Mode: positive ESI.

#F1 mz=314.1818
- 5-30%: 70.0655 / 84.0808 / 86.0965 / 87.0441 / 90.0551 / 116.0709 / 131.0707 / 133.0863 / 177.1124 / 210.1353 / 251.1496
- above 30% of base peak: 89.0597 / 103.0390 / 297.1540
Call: Best ion formula, uncertain: C13H24N5O4+. Estimated probability 0.53. tR 2.0 min.
Peaks:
251.1496 = C12H19N4O2+ (loss of CH5NO2)
210.1353 = C9H16N5O+ (loss of C4H8O3)
177.1124 = C8H17O4+ (loss of C5H7N5)
133.0863 = C6H13O3+ (loss of C7H11N5O)
131.0707 = C6H11O3+ (loss of C7H13N5O)
116.0709 = C5H10NO2+ (loss of C8H14N4O2)
103.0390 = C4H7O3+
90.0551 = C3H8NO2+
89.0597 = C4H9O2+
87.0441 = C4H7O2+
86.0965 = C5H12N+
84.0808 = C5H10N+
70.0655 = C4H8N+

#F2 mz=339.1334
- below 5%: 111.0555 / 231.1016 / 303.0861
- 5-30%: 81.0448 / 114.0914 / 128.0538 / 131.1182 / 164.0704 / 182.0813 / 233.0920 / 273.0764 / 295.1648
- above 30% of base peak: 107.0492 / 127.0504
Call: Ion C19H19N2O4+, likely [M+H]+ of C19H18N2O4; structure open. Estimated probability 0.79. tR 2.0 min.
Peaks:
233.0920 = C12H13N2O3+ (loss of C7H6O)
231.1016 = C14H15O3+ (loss of C5H4N2O)
182.0813 = C9H12NO3+ (loss of C10H7NO)
164.0704 = C9H10NO2+ (loss of C10H9NO2)
127.0504 = C5H7N2O2+
114.0914 = C6H12NO+
111.0555 = C5H7N2O+
107.0492 = C7H7O+
81.0448 = C4H5N2+

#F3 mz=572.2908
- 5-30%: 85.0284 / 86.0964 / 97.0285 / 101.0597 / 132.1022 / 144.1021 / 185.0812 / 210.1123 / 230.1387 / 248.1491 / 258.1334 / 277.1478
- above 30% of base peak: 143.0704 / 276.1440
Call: Best ion formula, uncertain: C24H46NO14+. Estimated probability 0.75. tR 2.1 min.
Peaks:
276.1440 = C12H22NO6+
258.1334 = C12H20NO5+
248.1491 = C11H22NO5+
230.1387 = C11H20NO4+
210.1123 = C11H16NO3+
185.0812 = C9H13O4+
144.1021 = C7H14NO2+
143.0704 = C7H11O3+
132.1022 = C6H14NO2+
101.0597 = C5H9O2+
97.0285 = C5H5O2+
86.0964 = C5H12N+
85.0284 = C4H5O2+

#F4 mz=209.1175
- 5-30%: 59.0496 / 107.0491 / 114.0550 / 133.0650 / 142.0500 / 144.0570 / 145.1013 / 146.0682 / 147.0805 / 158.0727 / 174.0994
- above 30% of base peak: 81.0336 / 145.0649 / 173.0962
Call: Ion C12H17O3+, likely [M+H]+ of C12H16O3; structure open. Estimated probability 0.85. tR 2.1 min.
Peaks:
173.0962 = C12H13O+ (loss of 2 H2O)
147.0805 = C10H11O+ (loss of C2H6O2)
145.1013 = C11H13+ (loss of CH2O2 + H2O)
145.0649 = C10H9O+ (loss of C2H8O2)
144.0570 = C10H8O+•
133.0650 = C9H9O+ (loss of C3H8O2)
107.0491 = C7H7O+ (loss of C5H10O2)
81.0336 = C5H5O+ (loss of C7H12O2)
59.0496 = C3H7O+ (loss of C9H10O2)

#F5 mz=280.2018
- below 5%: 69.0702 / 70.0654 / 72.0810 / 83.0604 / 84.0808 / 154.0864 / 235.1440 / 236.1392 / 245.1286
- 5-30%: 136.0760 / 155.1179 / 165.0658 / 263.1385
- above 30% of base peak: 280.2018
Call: Best ion formula, uncertain: C15H26N3O2+. Estimated probability 0.53. tR 2.1 min.
Peaks:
280.2018 = precursor
236.1392 = C12H18N3O2+ (loss of C3H8)
235.1440 = C13H19N2O2+ (loss of C2H7N)
165.0658 = C8H9N2O2+ (loss of C7H17N)
155.1179 = C8H15N2O+ (loss of C7H11NO)
154.0864 = C8H12NO2+ (loss of C7H14N2)
136.0760 = C8H10NO+ (loss of C7H16N2O)
84.0808 = C5H10N+ (loss of C10H16N2O2)
83.0604 = C4H7N2+ (loss of C11H19NO2)
72.0810 = C4H10N+
70.0654 = C4H8N+
69.0702 = C5H9+

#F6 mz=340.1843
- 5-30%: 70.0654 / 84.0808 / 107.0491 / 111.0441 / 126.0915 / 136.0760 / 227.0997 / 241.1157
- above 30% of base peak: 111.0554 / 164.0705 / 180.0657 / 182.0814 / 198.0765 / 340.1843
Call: Ion C14H27N3NaO5+, likely [M+Na]+ of C14H27N3O5; structure open. Likely class: Carboxylic acids and derivatives. This ion alone may not settle the call. Estimated probability 0.82. tR 2.2 min.
Peaks:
340.1843 = precursor
241.1157 = C9H18N2NaO4+ (loss of C5H9NO)
227.0997 = C8H16N2NaO4+ (loss of C6H11NO)
198.0765 = C9H12NO4+ (loss of C5H15N2NaO)
182.0814 = C9H12NO3+ (loss of C5H15N2NaO2)
180.0657 = C9H10NO3+ (loss of C5H17N2NaO2)
164.0705 = C9H10NO2+ (loss of C5H17N2NaO3)
136.0760 = C8H10NO+
126.0915 = C7H12NO+
111.0554 = C5H7N2O+
111.0441 = C6H7O2+
107.0491 = C7H7O+
84.0808 = C5H10N+
70.0654 = C4H8N+

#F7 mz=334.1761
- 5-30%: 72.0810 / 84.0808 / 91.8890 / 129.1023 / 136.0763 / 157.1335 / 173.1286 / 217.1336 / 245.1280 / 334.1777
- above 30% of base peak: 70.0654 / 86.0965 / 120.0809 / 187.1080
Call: Best ion formula, uncertain: C17H24N3O4+. Estimated probability 0.66. tR 2.2 min.
Peaks:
334.1777 = precursor
245.1280 = C14H17N2O2+ (loss of C3H7NO2)
217.1336 = C13H17N2O+ (loss of C4H7NO3)
187.1080 = C8H15N2O3+ (loss of C9H9NO)
173.1286 = C8H17N2O2+ (loss of C9H7NO2)
157.1335 = C8H17N2O+ (loss of C9H7NO3)
136.0763 = C8H10NO+ (loss of C9H14N2O3)
129.1023 = C6H13N2O+
120.0809 = C8H10N+
86.0965 = C5H12N+
84.0808 = C5H10N+
72.0810 = C4H10N+
70.0654 = C4H8N+

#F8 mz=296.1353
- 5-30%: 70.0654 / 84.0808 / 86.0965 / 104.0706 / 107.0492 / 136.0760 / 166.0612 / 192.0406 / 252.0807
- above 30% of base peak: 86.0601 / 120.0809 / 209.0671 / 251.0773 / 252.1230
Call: Best ion formula, uncertain: C12H18N5O4+. Estimated probability 0.66. tR 2.2 min.
Peaks:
251.0773 = C10H11N4O4+ (loss of C2H7N)
209.0671 = C8H9N4O3+ (loss of C4H9NO)
192.0406 = C8H6N3O3+ (loss of C4H12N2O)
166.0612 = C7H8N3O2+ (loss of C5H10N2O2)
136.0760 = C8H10NO+ (loss of C4H8N4O3)
120.0809 = C8H10N+ (loss of C4H8N4O4)
107.0492 = C7H7O+ (loss of C5H11N5O3)
104.0706 = C4H10NO2+ (loss of C8H8N4O2)
86.0965 = C5H12N+
86.0601 = C4H8NO+
84.0808 = C5H10N+
70.0654 = C4H8N+
Possible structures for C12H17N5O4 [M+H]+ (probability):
nifurpipone, CN1CCN(CC(=O)NN=Cc2ccc([N+](=O)[O-])o2)CC1: 0.25
something else: 0.75

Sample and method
Source: Homo sapiens
MS platform: Q Exactive
Preparation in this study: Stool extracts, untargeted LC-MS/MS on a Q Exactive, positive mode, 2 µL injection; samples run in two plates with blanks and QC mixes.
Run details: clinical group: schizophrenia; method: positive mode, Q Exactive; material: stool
Title: Schizophrenia and aging study
Tags: Metabolomics, Stool, LC/MS
